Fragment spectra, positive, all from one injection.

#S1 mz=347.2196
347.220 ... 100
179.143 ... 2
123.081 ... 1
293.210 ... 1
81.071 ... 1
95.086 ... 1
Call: Ion C19H32NaO4+, likely [M+Na]+ of C19H32O4; structure open. This ion alone may not settle the call. Eluted at 5.4 min.

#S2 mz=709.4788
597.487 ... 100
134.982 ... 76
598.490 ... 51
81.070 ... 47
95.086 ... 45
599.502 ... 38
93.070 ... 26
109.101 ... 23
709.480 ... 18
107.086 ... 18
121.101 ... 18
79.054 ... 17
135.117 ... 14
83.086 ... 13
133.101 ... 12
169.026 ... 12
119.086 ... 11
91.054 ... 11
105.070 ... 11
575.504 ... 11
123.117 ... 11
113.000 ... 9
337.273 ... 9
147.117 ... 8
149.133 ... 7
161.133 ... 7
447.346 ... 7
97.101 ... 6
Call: Fragment formulas: 599.502 C37H68NaO4+, 134.982 CH5NaO4P+, 95.086 C7H11+, 81.070 C6H9+. The ion is C38H71NaO8P+. Class: Glycerophospholipids. Eluted at 5.4 min.

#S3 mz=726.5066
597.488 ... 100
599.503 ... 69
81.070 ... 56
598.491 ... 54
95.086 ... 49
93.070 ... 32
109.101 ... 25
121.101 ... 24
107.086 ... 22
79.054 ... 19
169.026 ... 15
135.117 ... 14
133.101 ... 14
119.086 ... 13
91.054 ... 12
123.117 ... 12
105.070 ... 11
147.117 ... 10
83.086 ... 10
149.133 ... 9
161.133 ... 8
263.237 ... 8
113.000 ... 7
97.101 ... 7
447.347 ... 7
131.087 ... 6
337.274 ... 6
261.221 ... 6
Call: Tentative composition C38H74NNaO8P+. This ion alone may not settle the call. Eluted at 5.4 min.

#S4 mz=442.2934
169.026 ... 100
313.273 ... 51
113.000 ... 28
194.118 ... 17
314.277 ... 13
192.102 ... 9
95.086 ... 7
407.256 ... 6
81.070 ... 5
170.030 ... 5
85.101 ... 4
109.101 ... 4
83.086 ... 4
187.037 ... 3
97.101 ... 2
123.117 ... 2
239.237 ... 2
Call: Assigned ions: 313.273 C19H37O3+, 169.026 C4H10O5P+, 113.000 CH6O4P+. Tentatively CCCCCCCCCCCCCCCC(=O)OCC(O)COP(=O)(O)OC or a related isomer (C20H41O7P, [M+NH4]+). Eluted at 5.4 min.
Possible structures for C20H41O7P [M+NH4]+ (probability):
CCCCCCCCCCCCCCCC(=O)OCC(O)COP(=O)(O)OC: 0.52
CCCCCCCCCCCCCCCC(=O)OC(CO)COP(=O)(O)OC (in silico): 0.03
something else: 0.45

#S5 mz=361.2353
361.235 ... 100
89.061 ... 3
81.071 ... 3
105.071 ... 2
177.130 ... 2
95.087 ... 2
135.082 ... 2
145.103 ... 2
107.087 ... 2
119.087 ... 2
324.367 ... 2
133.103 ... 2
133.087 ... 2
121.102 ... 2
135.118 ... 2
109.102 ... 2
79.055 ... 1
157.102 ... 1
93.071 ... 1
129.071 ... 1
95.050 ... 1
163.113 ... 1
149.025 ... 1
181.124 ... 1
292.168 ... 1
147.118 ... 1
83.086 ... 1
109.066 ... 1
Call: Tentative composition C20H34NaO4+. Eluted at 5.5 min.

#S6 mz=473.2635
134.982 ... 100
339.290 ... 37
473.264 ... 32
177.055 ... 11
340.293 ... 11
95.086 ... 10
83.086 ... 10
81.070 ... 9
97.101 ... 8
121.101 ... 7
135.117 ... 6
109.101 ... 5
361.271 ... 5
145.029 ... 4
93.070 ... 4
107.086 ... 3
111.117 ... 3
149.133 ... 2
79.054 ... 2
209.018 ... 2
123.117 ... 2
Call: Fragments: 339.290 C21H39O3+, 134.982 CH5NaO4P+. Tentatively CCCCCCCCC=CCCCCCCCC(=O)OCC(O)COP(=O)(O)OC or a related isomer (C22H43O7P, [M+Na]+). Class: Glycerophospholipids. Eluted at 5.5 min.
Possible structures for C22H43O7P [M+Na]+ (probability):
CCCCCCCCC=CCCCCCCCC(=O)OCC(O)COP(=O)(O)OC: 0.36
CCCCCCCCC=CCCCCCCCC(=O)OC(CO)COP(=O)(O)OC: 0.16
something else: 0.48

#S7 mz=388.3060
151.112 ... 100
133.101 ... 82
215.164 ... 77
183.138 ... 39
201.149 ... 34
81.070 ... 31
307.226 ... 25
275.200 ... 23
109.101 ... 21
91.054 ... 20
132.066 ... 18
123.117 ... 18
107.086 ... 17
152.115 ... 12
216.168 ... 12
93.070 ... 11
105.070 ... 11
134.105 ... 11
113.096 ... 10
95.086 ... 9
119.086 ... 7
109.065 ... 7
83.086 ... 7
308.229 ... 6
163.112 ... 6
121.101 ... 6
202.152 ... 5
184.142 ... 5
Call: Assigned ions: 215.164 C12H23O3+, 201.149 C11H21O3+, 183.138 C11H19O2+, 151.112 C10H15O+, 133.101 C10H13+, 81.070 C6H9+. Ion C21H42NO5+, likely [M+NH4]+ of C21H38O5; structure open. Eluted at 5.5 min.

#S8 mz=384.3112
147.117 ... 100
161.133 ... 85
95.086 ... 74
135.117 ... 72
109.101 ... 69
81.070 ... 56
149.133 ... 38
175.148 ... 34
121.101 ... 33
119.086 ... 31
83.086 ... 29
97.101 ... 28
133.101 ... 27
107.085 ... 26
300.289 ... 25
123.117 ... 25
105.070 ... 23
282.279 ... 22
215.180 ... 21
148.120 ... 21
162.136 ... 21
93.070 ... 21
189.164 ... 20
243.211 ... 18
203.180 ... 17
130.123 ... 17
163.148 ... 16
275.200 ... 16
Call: Main product ions: 161.133 C12H17+, 147.117 C11H15+. Tentative composition C22H42NO4+. Eluted at 5.5 min.

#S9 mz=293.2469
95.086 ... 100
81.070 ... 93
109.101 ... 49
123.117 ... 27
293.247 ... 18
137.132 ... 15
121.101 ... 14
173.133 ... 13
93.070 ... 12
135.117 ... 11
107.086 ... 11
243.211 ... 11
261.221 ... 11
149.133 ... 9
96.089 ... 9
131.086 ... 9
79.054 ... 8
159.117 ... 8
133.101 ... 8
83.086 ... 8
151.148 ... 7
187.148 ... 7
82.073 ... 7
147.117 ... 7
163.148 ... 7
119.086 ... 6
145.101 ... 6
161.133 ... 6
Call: Losses from the precursor: CH4O to 261.221. Fragments: 109.101 C8H13+, 95.086 C7H11+, 81.070 C6H9+. Tentatively the lipid FA 18:3 methyl ester (C19H32O2, [M+H]+). Eluted at 5.5 min.

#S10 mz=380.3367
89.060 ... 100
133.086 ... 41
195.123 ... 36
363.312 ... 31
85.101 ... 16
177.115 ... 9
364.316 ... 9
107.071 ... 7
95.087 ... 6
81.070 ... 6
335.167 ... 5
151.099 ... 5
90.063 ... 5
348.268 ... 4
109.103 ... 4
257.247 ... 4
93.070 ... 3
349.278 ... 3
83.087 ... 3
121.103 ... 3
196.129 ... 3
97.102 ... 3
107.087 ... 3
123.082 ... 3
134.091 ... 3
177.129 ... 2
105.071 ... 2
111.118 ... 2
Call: Main product ions: 363.312 C20H43O5+, 195.123 C8H19O5+, 85.101 C6H13+. Likely 3,6,9,12-Tetraoxatetracosan-1-ol, CCCCCCCCCCCCOCCOCCOCCOCCO or a close isomer (C20H42O5, [M+NH4]+). Class: Organooxygen compounds. Eluted at 5.5 min.
Possible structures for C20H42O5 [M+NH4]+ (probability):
3,6,9,12-Tetraoxatetracosan-1-ol, CCCCCCCCCCCCOCCOCCOCCOCCO: 0.80
2-[2-[2-[2-(3-methylundecoxy)ethoxy]ethoxy]ethoxy]ethanol, CCCCCCCCC(C)CCOCCOCCOCCOCCO: 0.06
something else: 0.14

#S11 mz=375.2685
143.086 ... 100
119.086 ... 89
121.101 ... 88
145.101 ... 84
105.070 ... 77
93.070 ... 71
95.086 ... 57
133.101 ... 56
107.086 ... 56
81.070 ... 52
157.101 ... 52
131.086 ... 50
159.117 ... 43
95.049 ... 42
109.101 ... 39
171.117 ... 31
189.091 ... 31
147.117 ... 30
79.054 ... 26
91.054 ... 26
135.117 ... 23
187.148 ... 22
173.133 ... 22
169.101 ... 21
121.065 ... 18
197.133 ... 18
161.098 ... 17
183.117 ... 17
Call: Main product ions: 143.086 C11H11+, 121.101 C9H13+, 119.086 C9H11+. Tentative composition C27H35O+. Eluted at 5.5 min.
Possible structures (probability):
3-hydroxy-10'-apo-alpha-carotenal, CC(C=CC=O)=CC=CC=C(C)C=CC=C(C)C=CC1C(C)=CC(O)CC1(C)C as [M+H-H2O]+: 0.13
CC(C=CC=O)=CC=CC=C(C)C=CC=C(C)C=CC1C(C)=CC=CC1(C)C as [M+H]+ (in silico): 0.09
something else: 0.78

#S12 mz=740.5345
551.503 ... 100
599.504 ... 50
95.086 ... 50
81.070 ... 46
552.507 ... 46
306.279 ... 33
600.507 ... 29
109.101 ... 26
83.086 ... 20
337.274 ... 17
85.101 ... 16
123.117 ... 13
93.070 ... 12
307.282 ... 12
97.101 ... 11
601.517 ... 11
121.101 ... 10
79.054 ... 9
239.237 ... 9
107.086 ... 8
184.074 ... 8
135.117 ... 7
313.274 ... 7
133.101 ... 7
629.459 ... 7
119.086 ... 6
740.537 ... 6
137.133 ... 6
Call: Small ions: 123.117 C9H15+, 109.101 C8H13+, 97.101 C7H13+, 95.086 C7H11+, 93.070 C7H9+, 85.101 C6H13+, 83.086 C6H11+, 81.070 C6H9+. Eluted at 5.5 min.

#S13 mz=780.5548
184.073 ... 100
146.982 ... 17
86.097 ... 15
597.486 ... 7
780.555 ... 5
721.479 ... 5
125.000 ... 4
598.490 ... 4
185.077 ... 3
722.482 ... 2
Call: Peaks explained: 721.479 C39H71NaO8P+, 146.982 C2H5NaO4P+, 86.097 C5H12N+. Tentative composition C42H80NNaO8P+. Class: Glycerophospholipids. Eluted at 5.5 min.

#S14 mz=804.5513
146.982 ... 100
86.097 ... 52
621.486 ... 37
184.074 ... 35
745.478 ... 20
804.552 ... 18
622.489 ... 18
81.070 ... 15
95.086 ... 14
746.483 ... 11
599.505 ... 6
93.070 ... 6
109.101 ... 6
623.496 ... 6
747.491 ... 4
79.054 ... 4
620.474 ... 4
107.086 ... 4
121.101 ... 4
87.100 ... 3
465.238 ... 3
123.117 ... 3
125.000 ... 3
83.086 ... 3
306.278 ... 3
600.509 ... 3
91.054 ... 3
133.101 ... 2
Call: Losses from the precursor: C3H9N to 745.478. Fragment formulas: 745.478 C41H71NaO8P+, 146.982 C2H5NaO4P+, 86.097 C5H12N+, 81.070 C6H9+. Ion C44H80NNaO8P+, likely [M+Na]+ of C44H80NO8P; structure open. Class: Glycerophospholipids. Eluted at 5.6 min.

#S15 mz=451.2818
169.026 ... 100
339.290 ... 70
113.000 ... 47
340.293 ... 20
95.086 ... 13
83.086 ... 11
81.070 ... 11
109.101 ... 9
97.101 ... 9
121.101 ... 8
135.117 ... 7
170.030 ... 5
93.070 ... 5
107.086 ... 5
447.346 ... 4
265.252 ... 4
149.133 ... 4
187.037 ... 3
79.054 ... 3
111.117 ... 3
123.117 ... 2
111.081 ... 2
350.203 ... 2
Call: Tentatively CCCCCCCCC=CCCCCCCCC(=O)OCC(O)COP(=O)(O)OC or a related isomer (C22H43O7P, [M+H]+). Class: Glycerophospholipids. Eluted at 5.6 min.
Possible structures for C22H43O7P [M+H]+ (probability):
CCCCCCCCC=CCCCCCCCC(=O)OCC(O)COP(=O)(O)OC: 0.63
CCCCCCCCC=CCCCCCCCC(=O)OC(CO)COP(=O)(O)OC: 0.08
something else: 0.29

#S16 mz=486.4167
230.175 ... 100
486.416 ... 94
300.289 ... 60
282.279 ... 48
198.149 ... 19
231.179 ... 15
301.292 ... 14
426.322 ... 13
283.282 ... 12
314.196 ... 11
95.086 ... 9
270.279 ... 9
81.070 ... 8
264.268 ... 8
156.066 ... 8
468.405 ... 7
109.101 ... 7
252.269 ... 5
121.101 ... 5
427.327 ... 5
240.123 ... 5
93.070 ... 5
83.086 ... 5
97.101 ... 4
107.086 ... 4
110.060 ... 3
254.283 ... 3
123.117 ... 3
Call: Assigned ions: 300.289 C18H38NO2+, 282.279 C18H36NO+, 230.175 C12H24NO3+, 198.149 C11H20NO2+. Tentatively the lipid Cer 28:1;O4 (C28H55NO5, [M+H]+). Eluted at 5.6 min.

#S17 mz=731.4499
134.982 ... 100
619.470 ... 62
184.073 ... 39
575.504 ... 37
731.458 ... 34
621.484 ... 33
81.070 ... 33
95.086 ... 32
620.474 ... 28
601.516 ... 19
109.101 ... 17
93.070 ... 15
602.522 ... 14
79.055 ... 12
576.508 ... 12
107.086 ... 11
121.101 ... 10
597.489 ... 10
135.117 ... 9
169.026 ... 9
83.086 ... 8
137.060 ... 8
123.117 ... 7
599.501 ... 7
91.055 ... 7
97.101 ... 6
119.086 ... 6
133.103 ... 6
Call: Small ions: 135.117 C10H15+, 121.101 C9H13+, 109.101 C8H13+, 107.086 C8H11+, 95.086 C7H11+, 93.070 C7H9+, 81.070 C6H9+, 79.055 C6H7+. Eluted at 5.6 min.

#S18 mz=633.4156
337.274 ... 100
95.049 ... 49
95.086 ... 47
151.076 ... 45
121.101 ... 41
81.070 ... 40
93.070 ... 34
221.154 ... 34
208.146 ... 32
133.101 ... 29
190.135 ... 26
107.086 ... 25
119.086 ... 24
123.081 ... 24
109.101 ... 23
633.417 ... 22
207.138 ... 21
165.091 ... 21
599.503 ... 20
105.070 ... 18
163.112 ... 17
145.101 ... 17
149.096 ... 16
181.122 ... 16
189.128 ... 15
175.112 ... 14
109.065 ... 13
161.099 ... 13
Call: Tentative composition C31H62NaO11+. This ion alone may not settle the call. Eluted at 5.6 min.

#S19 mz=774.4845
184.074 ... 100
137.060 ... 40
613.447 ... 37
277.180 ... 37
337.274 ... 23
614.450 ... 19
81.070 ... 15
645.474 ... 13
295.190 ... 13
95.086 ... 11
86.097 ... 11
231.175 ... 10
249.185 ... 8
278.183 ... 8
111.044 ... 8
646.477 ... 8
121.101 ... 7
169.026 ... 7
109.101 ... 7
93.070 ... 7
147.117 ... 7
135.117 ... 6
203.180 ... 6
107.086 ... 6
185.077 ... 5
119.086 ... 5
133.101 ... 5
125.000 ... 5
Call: Small ions: 147.117 C11H15+, 121.101 C9H13+, 111.044 C6H7O2+, 109.101 C8H13+, 95.086 C7H11+, 93.070 C7H9+, 86.097 C5H12N+, 81.070 C6H9+. Eluted at 5.6 min.

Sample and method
Sample origin: Zea mays
MS platform: Q-Exactive
Preparation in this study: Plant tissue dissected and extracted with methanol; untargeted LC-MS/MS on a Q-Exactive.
This injection: material: corn plant tissue; extract: methanol; treatment: untreated control
Project: Corn-Bacillus Interaction V
